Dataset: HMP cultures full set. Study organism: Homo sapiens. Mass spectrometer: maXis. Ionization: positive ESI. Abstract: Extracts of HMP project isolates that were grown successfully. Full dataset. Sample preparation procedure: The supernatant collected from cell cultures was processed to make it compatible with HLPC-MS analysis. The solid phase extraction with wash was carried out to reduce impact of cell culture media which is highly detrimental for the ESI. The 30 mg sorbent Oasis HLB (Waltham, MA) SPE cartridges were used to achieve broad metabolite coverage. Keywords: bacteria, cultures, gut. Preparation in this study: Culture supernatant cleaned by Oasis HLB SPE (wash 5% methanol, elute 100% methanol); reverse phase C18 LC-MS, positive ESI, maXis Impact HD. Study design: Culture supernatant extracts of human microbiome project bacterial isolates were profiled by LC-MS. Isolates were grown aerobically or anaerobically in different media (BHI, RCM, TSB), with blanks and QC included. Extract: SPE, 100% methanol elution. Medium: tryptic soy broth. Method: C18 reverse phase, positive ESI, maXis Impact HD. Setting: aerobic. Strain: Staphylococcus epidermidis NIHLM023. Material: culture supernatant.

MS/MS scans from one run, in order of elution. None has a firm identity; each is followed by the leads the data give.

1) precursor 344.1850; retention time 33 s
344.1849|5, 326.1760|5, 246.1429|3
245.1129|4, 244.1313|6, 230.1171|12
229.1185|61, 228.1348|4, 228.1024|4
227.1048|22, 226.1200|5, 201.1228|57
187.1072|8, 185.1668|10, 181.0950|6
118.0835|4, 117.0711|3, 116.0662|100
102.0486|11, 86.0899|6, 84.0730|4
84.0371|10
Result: Likely formula C15H25N3O6 ([M+H]+, ion C15H26N3O6+). Estimated probability 0.74.
Assigned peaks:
- 187.1072 C8H15N2O3+ (loss of C7H11NO3)
- 201.1228 C9H17N2O3+ (loss of C6H9NO3)
- 227.1048 C13H13N3O+•
- 229.1185 C10H17N2O4+ (loss of C5H9NO2)
- 230.1171 C14H16NO2+ (loss of CH10N2O4)

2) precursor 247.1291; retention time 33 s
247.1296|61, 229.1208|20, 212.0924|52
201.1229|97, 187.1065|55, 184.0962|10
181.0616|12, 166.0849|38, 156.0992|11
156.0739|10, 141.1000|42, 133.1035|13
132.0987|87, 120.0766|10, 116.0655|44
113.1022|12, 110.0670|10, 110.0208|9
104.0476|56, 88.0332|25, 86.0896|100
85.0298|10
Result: Likely formula C10H18N2O5 ([M+H]+, ion C10H19N2O5+).

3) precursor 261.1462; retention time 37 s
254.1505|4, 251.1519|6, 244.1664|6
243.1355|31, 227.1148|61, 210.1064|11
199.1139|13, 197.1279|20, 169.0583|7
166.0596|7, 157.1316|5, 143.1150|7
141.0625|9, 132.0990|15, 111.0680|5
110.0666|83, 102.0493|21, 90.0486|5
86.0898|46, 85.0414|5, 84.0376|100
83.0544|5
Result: Best ion formula, uncertain: C11H21N2O5+. This scan alone may not settle the call. Some main peaks are unassigned, so the spectrum may be mixed.

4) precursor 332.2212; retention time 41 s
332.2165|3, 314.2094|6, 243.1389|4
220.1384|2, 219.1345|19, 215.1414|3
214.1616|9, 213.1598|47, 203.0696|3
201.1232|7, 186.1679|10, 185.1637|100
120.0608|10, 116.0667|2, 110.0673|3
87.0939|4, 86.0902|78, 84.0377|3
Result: Likely formula C15H29N3O5 ([M+H]+, ion C15H30N3O5+). Estimated probability 0.86.
Possible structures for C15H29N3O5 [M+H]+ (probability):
- Leu-Val-Thr, CC(C)CC(N)C(=O)NC(C(=O)NC(C(=O)O)C(C)O)C(C)C, p=0.15
- Ile-Val-Thr, CCC(C)C(N)C(=O)NC(C(=O)NC(C(=O)O)C(C)O)C(C)C, p=0.08
- other, p=0.77
Assigned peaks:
- 185.1637 C10H21N2O+ (loss of C5H9NO4)
- 201.1232 C9H17N2O3+ (loss of C6H13NO2)
- 213.1598 C11H21N2O2+ (loss of C4H9NO3)
- 219.1345 C9H19N2O4+ (loss of C6H11NO)
- 332.2165 C15H30N3O5+ (precursor)

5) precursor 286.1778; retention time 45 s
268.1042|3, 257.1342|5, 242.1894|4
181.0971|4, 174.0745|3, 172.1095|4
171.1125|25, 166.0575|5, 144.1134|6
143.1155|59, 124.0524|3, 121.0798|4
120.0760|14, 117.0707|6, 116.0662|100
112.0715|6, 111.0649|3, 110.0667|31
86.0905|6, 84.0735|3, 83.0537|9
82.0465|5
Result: Best ion formula, uncertain: C13H24N3O4+. Some main peaks are unassigned, so the spectrum may be mixed.

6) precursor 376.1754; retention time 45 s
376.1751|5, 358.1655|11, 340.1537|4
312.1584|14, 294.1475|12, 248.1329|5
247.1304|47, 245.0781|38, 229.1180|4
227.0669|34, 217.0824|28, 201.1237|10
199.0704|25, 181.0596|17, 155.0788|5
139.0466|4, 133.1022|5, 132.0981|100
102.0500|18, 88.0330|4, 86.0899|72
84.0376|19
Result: Neutral losses: H2O to 358.1655, CH2O2 + H2O to 312.1584, C5H7NO3 to 247.1304.

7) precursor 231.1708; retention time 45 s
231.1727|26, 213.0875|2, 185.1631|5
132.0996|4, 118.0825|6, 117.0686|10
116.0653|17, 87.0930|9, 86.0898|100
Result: Likely formula C11H22N2O3 ([M+H]+, ion C11H23N2O3+). Some main peaks are unassigned, so the spectrum may be mixed.

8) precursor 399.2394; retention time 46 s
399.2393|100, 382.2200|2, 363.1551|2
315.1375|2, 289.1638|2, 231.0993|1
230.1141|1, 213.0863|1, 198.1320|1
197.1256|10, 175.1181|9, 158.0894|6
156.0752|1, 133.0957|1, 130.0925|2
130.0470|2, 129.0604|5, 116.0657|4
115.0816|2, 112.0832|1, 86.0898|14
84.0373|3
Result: Fragments with one fitting formula: 133.0957 C5H13N2O2+.

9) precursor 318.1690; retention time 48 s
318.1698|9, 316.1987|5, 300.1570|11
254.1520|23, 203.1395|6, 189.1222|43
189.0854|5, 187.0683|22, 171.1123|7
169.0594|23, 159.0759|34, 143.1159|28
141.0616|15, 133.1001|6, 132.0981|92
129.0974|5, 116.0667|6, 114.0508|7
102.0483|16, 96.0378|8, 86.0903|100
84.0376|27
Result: Neutral losses: H2O to 300.1570, CH2O2 + H2O to 254.1520.

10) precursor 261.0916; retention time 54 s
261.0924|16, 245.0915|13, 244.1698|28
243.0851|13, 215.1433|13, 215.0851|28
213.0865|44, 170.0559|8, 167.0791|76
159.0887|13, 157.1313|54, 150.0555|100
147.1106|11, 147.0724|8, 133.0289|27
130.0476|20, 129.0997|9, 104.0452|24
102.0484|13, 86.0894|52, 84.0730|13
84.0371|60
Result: Neutral losses: CH2O2 to 215.0851, CH4S to 213.0865.

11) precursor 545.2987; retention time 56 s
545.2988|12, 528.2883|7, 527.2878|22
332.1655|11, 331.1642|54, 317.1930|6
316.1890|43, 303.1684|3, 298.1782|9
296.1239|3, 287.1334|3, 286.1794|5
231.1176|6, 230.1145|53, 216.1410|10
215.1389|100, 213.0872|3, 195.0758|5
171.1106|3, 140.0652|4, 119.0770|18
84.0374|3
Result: Ranked ion formulas (unconfirmed): C25H45N4O7S+ (score 0.11, explains 92%). Neutral losses: H2O to 527.2878.

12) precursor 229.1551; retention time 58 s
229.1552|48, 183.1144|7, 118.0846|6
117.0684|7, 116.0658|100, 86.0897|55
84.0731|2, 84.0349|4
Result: Likely formula C11H20N2O3 ([M+H]+, ion C11H21N2O3+). Some main peaks are unassigned, so the spectrum may be mixed.

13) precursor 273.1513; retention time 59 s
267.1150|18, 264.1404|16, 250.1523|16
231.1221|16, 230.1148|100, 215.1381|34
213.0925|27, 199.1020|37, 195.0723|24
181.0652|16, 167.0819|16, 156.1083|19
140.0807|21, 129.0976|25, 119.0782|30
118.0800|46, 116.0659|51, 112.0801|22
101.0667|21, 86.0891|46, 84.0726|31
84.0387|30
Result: Not annotated.

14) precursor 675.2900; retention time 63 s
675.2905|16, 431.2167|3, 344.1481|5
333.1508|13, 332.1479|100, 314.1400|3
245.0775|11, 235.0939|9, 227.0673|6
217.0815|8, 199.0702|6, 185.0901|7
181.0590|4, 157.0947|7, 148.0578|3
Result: Ranked ion formulas (unconfirmed): C35H44N2NaO10+ (score 0.38, explains 94%).

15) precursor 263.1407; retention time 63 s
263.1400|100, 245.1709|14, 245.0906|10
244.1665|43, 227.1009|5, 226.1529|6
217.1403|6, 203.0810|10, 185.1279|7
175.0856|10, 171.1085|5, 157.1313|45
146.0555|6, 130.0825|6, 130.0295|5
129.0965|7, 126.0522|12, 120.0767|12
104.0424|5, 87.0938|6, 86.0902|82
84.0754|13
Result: Best ion formula, uncertain: C11H23N2O3S+. This scan alone may not settle the call. Some main peaks are unassigned, so the spectrum may be mixed.

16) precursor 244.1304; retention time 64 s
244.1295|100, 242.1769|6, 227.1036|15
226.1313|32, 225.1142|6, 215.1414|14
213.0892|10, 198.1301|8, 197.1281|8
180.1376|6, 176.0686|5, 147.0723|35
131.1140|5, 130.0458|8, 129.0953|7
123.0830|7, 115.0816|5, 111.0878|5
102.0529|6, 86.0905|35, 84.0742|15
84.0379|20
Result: Neutral losses: NH3 to 227.1036, C5H8 to 176.0686.

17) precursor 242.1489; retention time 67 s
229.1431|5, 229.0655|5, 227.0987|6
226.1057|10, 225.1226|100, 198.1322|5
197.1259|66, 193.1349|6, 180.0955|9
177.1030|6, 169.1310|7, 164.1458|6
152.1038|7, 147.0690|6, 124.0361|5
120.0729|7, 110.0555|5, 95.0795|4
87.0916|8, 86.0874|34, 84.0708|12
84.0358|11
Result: Best ion formula, uncertain: C11H20N3O3+. Some main peaks are unassigned, so the spectrum may be mixed.

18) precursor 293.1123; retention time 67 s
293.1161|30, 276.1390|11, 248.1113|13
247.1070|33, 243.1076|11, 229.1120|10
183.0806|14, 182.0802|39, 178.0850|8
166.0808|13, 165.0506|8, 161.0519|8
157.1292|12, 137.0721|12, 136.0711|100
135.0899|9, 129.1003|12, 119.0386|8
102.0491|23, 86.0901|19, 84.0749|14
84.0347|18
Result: Best ion formula, uncertain: C14H17N2O5+. Some main peaks are unassigned, so the spectrum may be mixed.

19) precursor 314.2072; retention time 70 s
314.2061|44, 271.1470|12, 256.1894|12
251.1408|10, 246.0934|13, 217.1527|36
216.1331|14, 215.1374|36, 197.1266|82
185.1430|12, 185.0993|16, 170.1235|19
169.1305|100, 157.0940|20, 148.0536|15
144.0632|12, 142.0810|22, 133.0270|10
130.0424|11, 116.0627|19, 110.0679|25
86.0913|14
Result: Best ion formula, uncertain: C15H28N3O4+.

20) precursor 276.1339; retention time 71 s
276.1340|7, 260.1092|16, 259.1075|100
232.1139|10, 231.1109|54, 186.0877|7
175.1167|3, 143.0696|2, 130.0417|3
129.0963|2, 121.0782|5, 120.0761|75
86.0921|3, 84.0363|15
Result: Best ion formula, uncertain: C14H18N3O3+. Estimated probability 0.54.
Possible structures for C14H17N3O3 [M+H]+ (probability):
- Cyclo(S-Phe-S-Gln), NC(=O)CCC1NC(=O)C(Cc2ccccc2)NC1=O, p=0.45
- other, p=0.55
Assigned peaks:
- 120.0761 C3H10N3O2+ (loss of C11H8O)
- 186.0877 C7H12N3O3+ (loss of C7H6)
- 231.1109 C13H15N2O2+ (loss of CH3NO)
- 259.1075 C14H15N2O3+ (loss of NH3)
- 276.1340 C14H18N3O3+ (precursor)

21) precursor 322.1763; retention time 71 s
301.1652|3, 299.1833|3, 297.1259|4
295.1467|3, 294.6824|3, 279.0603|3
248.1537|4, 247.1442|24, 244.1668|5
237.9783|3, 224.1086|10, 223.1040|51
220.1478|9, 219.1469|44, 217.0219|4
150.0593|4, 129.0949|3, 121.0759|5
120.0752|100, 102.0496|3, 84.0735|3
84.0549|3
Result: Likely formula C16H23N3O4 ([M+H]+, ion C16H24N3O4+). This scan alone may not settle the call. Estimated probability 0.91.
Possible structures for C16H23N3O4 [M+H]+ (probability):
- Phe-Val-Gly, CC(C)C(NC(=O)C(N)Cc1ccccc1)C(=O)NCC(=O)O, p=0.26
- Phe-Gly-Val, CC(C)C(NC(=O)CNC(=O)C(N)Cc1ccccc1)C(=O)O, p=0.06
- Val-Phe-Gly, CC(C)C(N)C(=O)NC(Cc1ccccc1)C(=O)NCC(=O)O, p=0.04
- other, p=0.64
Assigned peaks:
- 120.0752 C3H10N3O2+
- 219.1469 C13H19N2O+ (loss of C3H5NO3)
- 247.1442 C14H19N2O2+ (loss of C2H5NO2)

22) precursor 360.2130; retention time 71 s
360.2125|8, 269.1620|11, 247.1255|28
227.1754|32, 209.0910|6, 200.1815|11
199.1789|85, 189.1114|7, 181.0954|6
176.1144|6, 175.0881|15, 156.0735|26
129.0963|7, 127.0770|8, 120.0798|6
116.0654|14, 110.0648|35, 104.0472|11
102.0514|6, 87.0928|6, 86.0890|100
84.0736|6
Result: Likely formula C16H29N3O6 ([M+H]+, ion C16H30N3O6+).
